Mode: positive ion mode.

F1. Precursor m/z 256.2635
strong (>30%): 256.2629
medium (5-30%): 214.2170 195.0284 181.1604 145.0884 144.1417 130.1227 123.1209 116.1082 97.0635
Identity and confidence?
Tentative composition C16H34NO+. RT 7.2 min.

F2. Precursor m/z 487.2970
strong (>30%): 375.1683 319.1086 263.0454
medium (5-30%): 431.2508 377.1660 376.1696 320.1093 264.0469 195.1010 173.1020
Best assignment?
Ion formula C29H44O4P+; adduct and structure open. This scan alone may not settle the call. RT 6.8 min.

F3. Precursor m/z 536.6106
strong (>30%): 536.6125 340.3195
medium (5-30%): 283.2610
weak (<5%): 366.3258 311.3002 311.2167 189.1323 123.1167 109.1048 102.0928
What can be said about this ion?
Tentative composition C37H78N+. This scan alone may not settle the call. RT 6.8 min.

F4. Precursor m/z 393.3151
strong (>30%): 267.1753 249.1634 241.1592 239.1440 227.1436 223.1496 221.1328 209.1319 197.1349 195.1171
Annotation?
Tentative composition C28H41O+. Estimated probability 0.80. RT 7.6 min.
Peak formulas, by exact mass: m/z 195.1171 C15H15+; m/z 221.1328 C17H17+; m/z 223.1496 C17H19+; m/z 227.1436 C16H19O+; m/z 239.1440 C17H19O+; m/z 241.1592 C17H21O+; m/z 249.1634 C19H21+; m/z 267.1753 C19H23O+

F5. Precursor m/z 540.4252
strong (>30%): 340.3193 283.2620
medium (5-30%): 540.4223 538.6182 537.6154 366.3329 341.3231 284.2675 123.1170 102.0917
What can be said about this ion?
Tentative composition C31H58NO6+. This scan alone may not settle the call. RT 6.8 min.

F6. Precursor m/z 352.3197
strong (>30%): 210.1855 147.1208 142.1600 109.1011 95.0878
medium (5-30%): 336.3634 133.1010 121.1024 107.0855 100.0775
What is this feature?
Tentative composition C22H42NO2+. This scan alone may not settle the call. Estimated probability 0.81. RT 7.0 min.
Peak formulas, by exact mass: m/z 107.0855 C8H11+; m/z 109.1011 C8H13+; m/z 121.1024 C9H13+; m/z 133.1010 C10H13+; m/z 142.1600 C9H20N+; m/z 210.1855 C13H24NO+

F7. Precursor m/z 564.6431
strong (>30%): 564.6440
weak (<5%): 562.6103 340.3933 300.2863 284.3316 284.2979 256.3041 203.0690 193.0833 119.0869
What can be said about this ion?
Tentative composition C39H82N+. RT 7.8 min.

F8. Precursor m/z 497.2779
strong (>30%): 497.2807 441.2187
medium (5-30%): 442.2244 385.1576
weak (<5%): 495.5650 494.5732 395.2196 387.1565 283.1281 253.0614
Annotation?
Ion C28H43NaO4P+, likely [M+Na]+ of C28H43O4P; structure open. Class: Organic phosphoric acids and derivatives. Another ion of the same compound would help confirm this. Estimated probability 0.84. RT 7.1 min.
Peak formulas, by exact mass: m/z 253.0614 C10H15NaO4P+; m/z 441.2187 C24H35NaO4P+ loss of C4H8; m/z 497.2807 C28H43NaO4P+ (precursor)

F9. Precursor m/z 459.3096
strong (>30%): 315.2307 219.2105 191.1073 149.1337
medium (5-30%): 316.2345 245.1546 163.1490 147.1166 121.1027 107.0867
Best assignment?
Ion C28H43O5+, likely [M+H]+ of C28H42O5; structure open. Estimated probability 0.85. RT 7.3 min.
Peak formulas, by exact mass: m/z 107.0867 C8H11+; m/z 147.1166 C11H15+; m/z 149.1337 C11H17+; m/z 163.1490 C12H19+; m/z 191.1073 C12H15O2+; m/z 219.2105 C16H27+; m/z 245.1546 C16H21O2+
Possible structures for C28H42O5 [M+H]+ (probability): Chaxine B, CC(C)C(C)C=CC(C)C1CCC2C(=CC(=O)OC3(C)CCC(O)CC3=O)C(=O)CCC21C 19%; none of these 81%

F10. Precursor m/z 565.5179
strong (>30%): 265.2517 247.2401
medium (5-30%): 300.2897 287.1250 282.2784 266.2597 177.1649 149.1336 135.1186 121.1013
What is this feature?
Ion formula C36H69O4+; adduct and structure open. This scan alone may not settle the call. RT 7.8 min.

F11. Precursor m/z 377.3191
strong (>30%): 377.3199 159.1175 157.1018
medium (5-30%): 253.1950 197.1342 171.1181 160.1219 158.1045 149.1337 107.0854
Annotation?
Tentative composition C28H41+. Estimated probability 0.75. RT 7.2 min.
Peak formulas, by exact mass: m/z 107.0854 C8H11+; m/z 149.1337 C11H17+; m/z 157.1018 C12H13+; m/z 159.1175 C12H15+; m/z 171.1181 C13H15+; m/z 197.1342 C15H17+; m/z 253.1950 C19H25+; m/z 377.3199 C28H41+ (precursor)

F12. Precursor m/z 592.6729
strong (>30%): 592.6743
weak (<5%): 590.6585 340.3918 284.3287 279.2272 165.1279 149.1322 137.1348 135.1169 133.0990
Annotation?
Tentative composition C41H86N+. This scan alone may not settle the call. RT 7.8 min.

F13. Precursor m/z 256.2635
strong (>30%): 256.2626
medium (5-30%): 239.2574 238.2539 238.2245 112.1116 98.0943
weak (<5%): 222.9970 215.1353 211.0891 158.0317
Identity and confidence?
Ion formula C16H34NO+; adduct and structure open. RT 8.0 min.

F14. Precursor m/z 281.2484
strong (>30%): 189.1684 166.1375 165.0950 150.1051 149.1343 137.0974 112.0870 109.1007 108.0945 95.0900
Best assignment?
Tentative composition C18H33O2+. This scan alone may not settle the call. Much of the strong signal is not assigned to this ion. RT 6.8 min.

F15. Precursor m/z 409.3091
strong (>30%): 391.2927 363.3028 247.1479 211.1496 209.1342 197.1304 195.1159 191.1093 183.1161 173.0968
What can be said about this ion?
Tentative composition C28H41O2+. This scan alone may not settle the call. RT 8.0 min.

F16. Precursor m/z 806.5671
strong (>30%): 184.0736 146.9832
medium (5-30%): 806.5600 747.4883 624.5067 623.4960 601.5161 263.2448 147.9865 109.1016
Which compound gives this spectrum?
Likely the lipid PC 38:6 (C46H80NO8P, [M+H]+). Estimated probability 0.75. RT 7.7 min.
Peak formulas, by exact mass: m/z 109.1016 C8H13+; m/z 184.0736 C5H15NO4P+

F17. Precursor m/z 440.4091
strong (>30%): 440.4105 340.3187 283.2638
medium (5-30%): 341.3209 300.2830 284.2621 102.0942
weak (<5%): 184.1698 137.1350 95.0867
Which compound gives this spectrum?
Ion formula C27H54NO3+; adduct and structure open. This scan alone may not settle the call. RT 6.7 min.

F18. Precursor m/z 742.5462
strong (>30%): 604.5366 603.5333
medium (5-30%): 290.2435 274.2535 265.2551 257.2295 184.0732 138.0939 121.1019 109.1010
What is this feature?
Fragments with one fitting formula: 121.1019 C9H13+, 109.1010 C8H13+. RT 7.9 min.

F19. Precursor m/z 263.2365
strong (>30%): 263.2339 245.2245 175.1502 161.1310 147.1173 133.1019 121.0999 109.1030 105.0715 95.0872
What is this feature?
Ion formula C18H31O+; adduct and structure open. This scan alone may not settle the call. RT 7.4 min.

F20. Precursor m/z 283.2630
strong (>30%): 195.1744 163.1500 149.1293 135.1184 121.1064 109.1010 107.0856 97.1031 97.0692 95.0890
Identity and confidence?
Tentatively the lipid FA 18:1 (C18H34O2, [M+H]+). Much of the strong signal is not assigned to this ion. RT 7.8 min.

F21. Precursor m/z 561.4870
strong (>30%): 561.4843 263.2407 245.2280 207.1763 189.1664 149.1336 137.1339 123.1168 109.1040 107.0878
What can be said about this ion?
Ion formula C36H65O4+; adduct and structure open. Much of the strong signal is not assigned to this ion. RT 7.4 min.

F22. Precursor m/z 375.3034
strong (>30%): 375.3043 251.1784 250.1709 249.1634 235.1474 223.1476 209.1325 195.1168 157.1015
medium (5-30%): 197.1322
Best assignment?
Tentative composition C28H39+. This scan alone may not settle the call. Estimated probability 0.89. RT 7.9 min.
Peak formulas, by exact mass: m/z 157.1015 C12H13+; m/z 195.1168 C15H15+; m/z 197.1322 C15H17+; m/z 209.1325 C16H17+; m/z 223.1476 C17H19+; m/z 249.1634 C19H21+; m/z 375.3043 C28H39+ (precursor)

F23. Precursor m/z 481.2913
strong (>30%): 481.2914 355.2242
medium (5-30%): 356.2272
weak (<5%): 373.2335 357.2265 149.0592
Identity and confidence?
Ion C28H42NaO5+, likely [M+Na]+ of C28H42O5; structure open. Estimated probability 0.79. RT 7.3 min.
Peak formulas, by exact mass: m/z 355.2242 C21H32NaO3+; m/z 481.2914 C28H42NaO5+ (precursor)
Possible structures for C28H42O5 [M+Na]+ (probability): Chaxine B, CC(C)C(C)C=CC(C)C1CCC2C(=CC(=O)OC3(C)CCC(O)CC3=O)C(=O)CCC21C 30%; CC(C)C(C)C=CC(C)C1CCC2C(=CC(=O)OC3CCC(C)(O)C(=O)C3)C(=O)CCC21C 3%; none of these 67%

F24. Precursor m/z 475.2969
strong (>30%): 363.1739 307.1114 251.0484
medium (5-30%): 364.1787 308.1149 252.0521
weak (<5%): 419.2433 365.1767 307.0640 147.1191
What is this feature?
Ion C28H44O4P+, likely [M+H]+ of C28H43O4P; structure open. Class: Organic phosphoric acids and derivatives. Estimated probability 0.90. RT 7.1 min.
Peak formulas, by exact mass: m/z 251.0484 C12H12O4P+; m/z 307.1114 C16H20O4P+; m/z 363.1739 C20H28O4P+
Possible structures for C28H43O4P [M+H]+ (probability): bis(2,4-ditert-butylphenyl) hydrogen phosphate, CC(C)(C)c1ccc(OP(=O)(O)Oc2ccc(C(C)(C)C)cc2C(C)(C)C)c(C(C)(C)C)c1 30%; bis(2,6-ditert-butylphenyl) hydrogen phosphate, CC(C)(C)c1cccc(C(C)(C)C)c1OP(=O)(O)Oc1c(C(C)(C)C)cccc1C(C)(C)C 7%; CC(C)(C)CC(C)(C)c1ccc(OP(=O)(O)Oc2ccc(C(C)(C)CC(C)(C)C)cc2)cc1 4%; bis(3,5-ditert-butylphenyl) hydrogen phosphate, CC(C)(C)c1cc(OP(=O)(O)Oc2cc(C(C)(C)C)cc(C(C)(C)C)c2)cc(C(C)(C)C)c1 3%; none of these 56%

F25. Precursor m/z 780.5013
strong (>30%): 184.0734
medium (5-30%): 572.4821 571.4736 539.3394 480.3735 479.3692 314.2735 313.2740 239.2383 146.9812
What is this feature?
No confident match or formula. RT 7.5 min.

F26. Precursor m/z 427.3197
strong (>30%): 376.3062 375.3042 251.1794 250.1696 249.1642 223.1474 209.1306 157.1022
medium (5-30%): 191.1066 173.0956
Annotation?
Ion formula C28H43O3+; adduct and structure open. This scan alone may not settle the call. RT 8.0 min.

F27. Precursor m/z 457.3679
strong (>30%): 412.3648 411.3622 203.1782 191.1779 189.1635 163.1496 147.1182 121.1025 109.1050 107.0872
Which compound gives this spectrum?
Ion formula C30H49O3+; adduct and structure open. This scan alone may not settle the call. RT 7.2 min.

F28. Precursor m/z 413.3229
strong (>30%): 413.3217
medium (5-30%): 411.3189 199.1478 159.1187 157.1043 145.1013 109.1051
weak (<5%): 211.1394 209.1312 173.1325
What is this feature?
Fragments with one fitting formula: 173.1325 C13H17+, 145.1013 C11H13+. RT 7.4 min.

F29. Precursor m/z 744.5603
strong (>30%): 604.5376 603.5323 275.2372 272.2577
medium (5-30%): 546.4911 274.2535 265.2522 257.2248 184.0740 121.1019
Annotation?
Tentative composition C41H78NO10+. Estimated probability 0.51. RT 7.9 min.
Peak formulas, by exact mass: m/z 121.1019 C9H13+; m/z 184.0740 C9H12O4+•; m/z 265.2522 C18H33O+; m/z 272.2577 C16H34NO2+; m/z 274.2535 C19H32N+; m/z 275.2372 C19H31O+; m/z 546.4911 C35H64NO3+

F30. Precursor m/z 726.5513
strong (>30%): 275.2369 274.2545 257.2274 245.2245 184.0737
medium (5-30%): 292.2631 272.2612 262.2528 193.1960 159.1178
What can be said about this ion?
Fragments with one fitting formula: 159.1178 C12H15+. RT 8.0 min.

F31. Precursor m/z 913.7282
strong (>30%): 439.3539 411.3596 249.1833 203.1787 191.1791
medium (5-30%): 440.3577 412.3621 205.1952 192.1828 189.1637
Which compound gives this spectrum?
Tentative composition C60H97O6+. Another ion of the same compound would help confirm this. RT 7.2 min.

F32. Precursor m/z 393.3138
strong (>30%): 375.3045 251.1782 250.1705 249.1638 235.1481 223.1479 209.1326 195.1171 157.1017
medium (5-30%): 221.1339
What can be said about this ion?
Tentative composition C28H41O+. Estimated probability 0.86. RT 8.0 min.
Peak formulas, by exact mass: m/z 157.1017 C12H13+; m/z 195.1171 C15H15+; m/z 209.1326 C16H17+; m/z 221.1339 C17H17+; m/z 223.1479 C17H19+; m/z 235.1481 C18H19+; m/z 249.1638 C19H21+; m/z 375.3045 C28H39+ loss of H2O

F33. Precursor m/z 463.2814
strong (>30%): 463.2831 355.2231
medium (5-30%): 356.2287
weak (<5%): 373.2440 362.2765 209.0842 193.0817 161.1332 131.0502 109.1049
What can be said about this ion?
Tentative composition C28H40NaO4+. This scan alone may not settle the call. RT 7.8 min.

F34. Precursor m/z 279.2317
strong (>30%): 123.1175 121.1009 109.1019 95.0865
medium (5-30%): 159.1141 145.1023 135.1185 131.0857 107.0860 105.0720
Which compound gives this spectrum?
Tentatively the lipid FA 18:3 (C18H30O2, [M+H]+). Estimated probability 0.52. RT 7.1 min.
Peak formulas, by exact mass: m/z 95.0865 C7H11+; m/z 107.0860 C8H11+; m/z 109.1019 C8H13+; m/z 121.1009 C9H13+; m/z 123.1175 C9H15+; m/z 131.0857 C10H11+; m/z 145.1023 C11H13+

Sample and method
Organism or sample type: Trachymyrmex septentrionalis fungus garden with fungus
MS platform: maXis
Strain: JKS1884
Extract: dichloromethane-methanol 2:1
Material: fungus garden
Method: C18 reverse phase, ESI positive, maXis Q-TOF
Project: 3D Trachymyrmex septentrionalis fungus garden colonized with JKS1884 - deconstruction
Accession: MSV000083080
